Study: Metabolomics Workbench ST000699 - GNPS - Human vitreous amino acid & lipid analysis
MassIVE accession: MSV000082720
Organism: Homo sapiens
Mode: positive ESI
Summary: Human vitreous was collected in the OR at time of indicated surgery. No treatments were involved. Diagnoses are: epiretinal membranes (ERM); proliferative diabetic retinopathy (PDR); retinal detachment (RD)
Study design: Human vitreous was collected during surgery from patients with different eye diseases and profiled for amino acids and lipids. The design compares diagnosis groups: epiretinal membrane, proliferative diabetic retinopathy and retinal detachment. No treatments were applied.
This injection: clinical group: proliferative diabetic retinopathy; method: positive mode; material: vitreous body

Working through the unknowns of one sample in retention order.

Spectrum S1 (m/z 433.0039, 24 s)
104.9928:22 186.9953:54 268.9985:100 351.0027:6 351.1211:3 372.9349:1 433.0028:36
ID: Likely salt cluster ion: C10H15O10Na6+. Confidence 0.83.

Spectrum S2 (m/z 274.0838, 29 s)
91.0546:12[C7H7+] 107.0484:2 107.0836:1 115.0530:10 116.0615:5 117.0698:5[C9H9+] 123.1250:2 128.0616:3 129.0715:7 131.0477:13 131.0841:30 141.0688:17[C11H9+] 141.0885:3 144.0572:28 159.0806:84 159.1069:2 159.1229:2 169.0700:3 239.1891:2 257.0586:100[C11H14O5P+ (loss of NH3)] 257.2119:2 274.0827:24[precursor]
ID: Ion formula probably C11H17NO5P+. Confidence 0.63.

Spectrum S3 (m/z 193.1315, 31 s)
67.0582:6 77.0410:25 80.0523:18 94.0650:37[C6H8N+ (loss of C5H9NO)] 119.0940:8 135.1228:2 136.1139:7 137.0707:72[C7H9N2O+ (loss of C4H8)] 150.1254:7 164.1422:11 175.1504:3 193.1345:100[precursor]
ID: C11H17N2O+; most likely C11H16N2O as [M+H]+. No structure assigned. Confidence 0.80.

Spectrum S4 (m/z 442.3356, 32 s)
59.0504:8 59.0704:1 88.1130:3 99.0837:1 115.0770:2 117.0909:14[C6H13O2+] 175.1331:20[C9H19O3+] 219.1726:10 233.1800:15 291.2075:2 309.2270:3 407.2666:4 425.2320:3 425.3106:100[C21H45O8+ (loss of NH3)] 437.2024:4 442.3350:87[precursor]
ID: [M+NH4]+ of C21H44O8; probably PPG (7), CC(O)COC(C)COC(C)COC(C)COC(C)COC(C)COC(C)CO or a near isomer. Likely class: Organooxygen compounds. Confidence 0.76.
Candidates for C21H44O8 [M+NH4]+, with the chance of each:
  0.41 PPG (7), CC(O)COC(C)COC(C)COC(C)COC(C)COC(C)COC(C)CO
  0.07 CC(O)COCC(C)OCC(C)OCC(C)OCC(C)OCC(C)OCC(C)O
  0.06 OCCCOCCCOCCCOCCCOCCCOCCCOCCCO
  0.46 not listed

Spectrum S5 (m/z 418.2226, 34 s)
93.0699:6[C7H9+] 105.0692:21[C8H9+] 119.0849:52[C9H11+] 120.0889:45 121.0644:13[C8H9O+] 121.0926:26 122.0967:6 129.0564:9 134.0656:7 135.0830:15 147.0680:8 201.1441:13 229.1836:7[C16H23N+•] 256.9688:22 267.1202:16 274.9768:7 345.1596:7[C19H23NO5+•] 383.3076:8 387.1780:17[C22H27O6+ (loss of CH5N)] 401.1953:63[C23H29O6+ (loss of NH3)] 401.2107:21 418.2207:100[precursor]
ID: Ion formula probably C23H32NO6+. This spectrum alone may not be enough to confirm it. Confidence 0.72.
Candidates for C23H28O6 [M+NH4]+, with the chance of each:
  0.05 Cc1ccc(C2OCC3OC(c4ccc(C)c(C)c4)OC(C(O)CO)C3O2)cc1
  0.04 CCc1ccc(C2OC3COC(c4ccc(C)cc4)OC3C(C(O)CO)O2)cc1
  0.03 Cc1ccc(C2OC3COC(c4ccc(C)c(C)c4)OC3C(C(O)CO)O2)cc1
  0.88 not listed

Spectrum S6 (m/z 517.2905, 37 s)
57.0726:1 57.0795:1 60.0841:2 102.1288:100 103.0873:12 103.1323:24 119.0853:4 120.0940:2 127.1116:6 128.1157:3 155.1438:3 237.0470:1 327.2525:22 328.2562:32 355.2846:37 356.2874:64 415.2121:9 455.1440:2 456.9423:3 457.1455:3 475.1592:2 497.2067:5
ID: Small ions: 103.0873 C4H11N2O+, 102.1288 C6H16N+.

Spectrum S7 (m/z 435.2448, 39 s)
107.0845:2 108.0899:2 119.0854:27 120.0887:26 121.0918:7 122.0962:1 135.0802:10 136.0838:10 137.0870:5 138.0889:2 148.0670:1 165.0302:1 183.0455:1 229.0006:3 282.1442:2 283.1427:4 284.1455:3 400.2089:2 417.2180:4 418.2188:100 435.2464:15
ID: Losses from the precursor: NH3 to 418.2188. Tentative formulas, best first: C18H35N4O8+ 0.54; C21H36N2NaO6+ 0.16. If C18H35N4O8+: fragments: 418.2188 C18H32N3O8+, 135.0802 C9H11O+, 119.0854 C9H11+.

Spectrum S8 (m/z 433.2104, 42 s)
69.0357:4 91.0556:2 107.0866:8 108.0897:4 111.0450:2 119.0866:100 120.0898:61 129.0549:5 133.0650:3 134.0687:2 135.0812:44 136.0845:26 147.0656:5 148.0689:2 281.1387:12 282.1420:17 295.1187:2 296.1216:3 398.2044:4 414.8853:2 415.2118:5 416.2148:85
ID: Small ions: 135.0812 C9H11O+, 119.0866 C9H11+, 107.0866 C8H11+.

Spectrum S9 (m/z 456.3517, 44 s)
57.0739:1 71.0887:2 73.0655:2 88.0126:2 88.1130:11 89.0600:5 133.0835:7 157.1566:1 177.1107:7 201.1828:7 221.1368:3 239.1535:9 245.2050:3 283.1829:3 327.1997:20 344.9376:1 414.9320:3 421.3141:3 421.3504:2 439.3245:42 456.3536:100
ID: Losses from the precursor: NH3 to 439.3245. Small ions: 89.0600 C4H9O2+, 88.1130 C5H14N+, 73.0655 C4H9O+.

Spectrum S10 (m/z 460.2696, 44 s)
69.0353:1 83.0544:1 91.0539:1 107.0861:2 111.0416:1 117.0746:2 119.0858:53[C9H11+] 129.0533:2 133.0638:1 135.0802:10[C9H11O+] 155.1430:1 175.0629:1 271.1885:3 281.1291:1 281.1381:4[C15H21O5+] 299.2222:4[C17H31O4+] 309.1367:2 327.2571:4 355.2803:4 415.2137:40[C24H31O6+ (loss of C2H7N)] 443.2063:40 460.2665:100[precursor]
ID: Ion formula probably C26H38NO6+. Confidence 0.59.

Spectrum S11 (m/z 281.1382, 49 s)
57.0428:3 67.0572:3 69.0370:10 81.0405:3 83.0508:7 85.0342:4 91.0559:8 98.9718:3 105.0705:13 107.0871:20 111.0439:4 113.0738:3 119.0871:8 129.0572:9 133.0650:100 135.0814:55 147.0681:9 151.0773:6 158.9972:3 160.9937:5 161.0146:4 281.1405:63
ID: Losses from the precursor: C6H10O4 to 135.0814. Small ions: 135.0814 C9H11O+, 105.0705 C8H9+.

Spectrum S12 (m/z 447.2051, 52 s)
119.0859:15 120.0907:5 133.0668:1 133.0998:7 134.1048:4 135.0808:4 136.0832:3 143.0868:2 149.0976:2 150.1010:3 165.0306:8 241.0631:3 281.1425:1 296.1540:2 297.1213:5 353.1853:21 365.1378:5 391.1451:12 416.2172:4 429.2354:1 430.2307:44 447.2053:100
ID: Losses from the precursor: C4H8 to 391.1451. Small ions: 119.0859 C9H11+.

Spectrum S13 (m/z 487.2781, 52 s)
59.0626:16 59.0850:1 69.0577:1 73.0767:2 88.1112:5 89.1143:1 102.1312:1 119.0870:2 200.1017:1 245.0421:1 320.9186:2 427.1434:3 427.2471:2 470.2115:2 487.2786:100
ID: Small ions: 88.1112 C5H14N+, 73.0767 C3H9N2+.

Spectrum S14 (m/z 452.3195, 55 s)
57.0727:1 89.0602:8[C4H9O2+] 101.0959:1 107.0735:2 111.0438:2 119.0852:3[C9H11+] 127.0770:1 145.1221:17[C8H17O2+] 155.0703:31[C8H11O3+] 157.0861:5[C8H13O3+] 163.1326:22[C8H19O3+] 173.0810:5[C8H13O4+] 217.1084:17[C10H17O5+] 255.1606:14 261.1341:6 273.1719:11 316.1957:1 317.1957:59 379.2424:1 435.1766:7 435.2961:44[C22H43O8+ (loss of NH3)] 452.3230:100[precursor]
ID: Composition C22H46NO8+; not identified further. Confidence 0.98.

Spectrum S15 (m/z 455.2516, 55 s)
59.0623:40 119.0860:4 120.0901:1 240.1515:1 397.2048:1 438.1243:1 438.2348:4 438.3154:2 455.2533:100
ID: Ion formula probably C26H35N2O5+. Another ion of the same compound would help confirm this.

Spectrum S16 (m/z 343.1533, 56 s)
77.0387:3 83.0500:1 91.0567:1 105.0341:33[C7H5O+] 163.0744:100[C10H11O2+] 164.1253:1 172.9393:1 175.0113:2 227.0576:1 234.0642:3 237.0714:1 259.9944:1 282.9662:1 287.0650:2 298.9780:3 326.1454:1 343.1537:2[precursor]
ID: [M+H]+ of C20H22O5; best candidate, uncertain: Di(propylene glycol) dibenzoate, CC(COCC(C)OC(=O)c1ccccc1)OC(=O)c1ccccc1. Likely class: Benzene and substituted derivatives. Confidence 0.68.
Candidates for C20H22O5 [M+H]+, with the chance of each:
  0.68 Di(propylene glycol) dibenzoate, CC(COCC(C)OC(=O)c1ccccc1)OC(=O)c1ccccc1
  0.09 2-(2-benzoyloxypropoxy)propyl benzoate, CC(COC(=O)c1ccccc1)OCC(C)OC(=O)c1ccccc1
  0.08 3-(3-benzoyloxypropoxy)propyl benzoate, O=C(OCCCOCCCOC(=O)c1ccccc1)c1ccccc1
  0.08 2-(1-benzoyloxypropan-2-yloxy)propyl benzoate, CC(COC(=O)c1ccccc1)OC(C)COC(=O)c1ccccc1
  0.07 not listed

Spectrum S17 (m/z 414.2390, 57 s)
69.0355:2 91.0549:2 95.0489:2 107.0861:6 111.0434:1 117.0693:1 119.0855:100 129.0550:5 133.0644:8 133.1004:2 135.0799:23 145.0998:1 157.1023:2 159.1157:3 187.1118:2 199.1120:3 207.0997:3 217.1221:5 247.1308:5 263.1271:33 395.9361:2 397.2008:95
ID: Small ions: 119.0855 C9H11+, 107.0861 C8H11+. Tentative formulas, best first: C23H32N3O4+ 0.33.

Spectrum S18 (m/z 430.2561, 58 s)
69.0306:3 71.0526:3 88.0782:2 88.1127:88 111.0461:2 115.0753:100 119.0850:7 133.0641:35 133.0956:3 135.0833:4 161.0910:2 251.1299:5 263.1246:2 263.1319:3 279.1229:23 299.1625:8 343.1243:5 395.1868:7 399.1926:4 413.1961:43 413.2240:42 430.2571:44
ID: Small ions: 119.0850 C9H11+, 88.1127 C5H14N+.

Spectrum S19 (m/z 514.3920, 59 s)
83.0504:2 88.1117:3 88.1159:2 89.0595:5[C4H9O2+] 100.1131:16 102.1307:5 119.0850:11[C9H11+] 133.0858:5[C6H13O3+] 135.0792:2 156.1377:3[C9H18NO+] 171.1735:3[C11H23O+] 177.1098:4 325.2390:3 371.2253:6[C16H35O9+] 413.2005:5 415.2096:10 415.2433:3 454.1558:4 456.2819:11 497.2501:3 497.3710:31[C25H53O9+ (loss of NH3)] 514.3953:100[precursor]
ID: Ion formula probably C25H56NO9+. Confidence 0.81.

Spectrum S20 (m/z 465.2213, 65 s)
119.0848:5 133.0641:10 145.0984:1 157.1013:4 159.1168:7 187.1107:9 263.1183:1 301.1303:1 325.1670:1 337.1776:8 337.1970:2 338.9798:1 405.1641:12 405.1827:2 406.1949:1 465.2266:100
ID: Small ions: 159.1168 C12H15+, 157.1013 C12H13+.

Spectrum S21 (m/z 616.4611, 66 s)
89.0584:1 133.0872:3 177.1092:4 221.1432:1 229.2126:4 273.2376:2 274.2737:1 274.2885:1 331.1354:1 459.2777:8[C20H43O11+] 557.1489:1 599.4379:19[C30H63O11+ (loss of NH3)] 599.4807:2 616.4634:100[precursor]
ID: Ion formula probably C30H66NO11+. A better scan would help confirm this. Confidence 0.70.
Candidates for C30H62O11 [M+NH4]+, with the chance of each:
  0.25 CCCCCCCCCCOCCOCCOCCOCCOCCOCCOCCOCCOCCOCCO
  0.03 CCCCCCC(CCC)OCCOCCOCCOCCOCCOCCOCCOCCOCCOCCO
  0.72 not listed

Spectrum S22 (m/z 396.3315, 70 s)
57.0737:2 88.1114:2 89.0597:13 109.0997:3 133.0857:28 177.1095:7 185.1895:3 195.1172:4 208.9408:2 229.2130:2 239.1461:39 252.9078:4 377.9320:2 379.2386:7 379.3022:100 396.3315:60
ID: Ion formula probably C20H46NO6+. This spectrum alone may not be enough to confirm it.
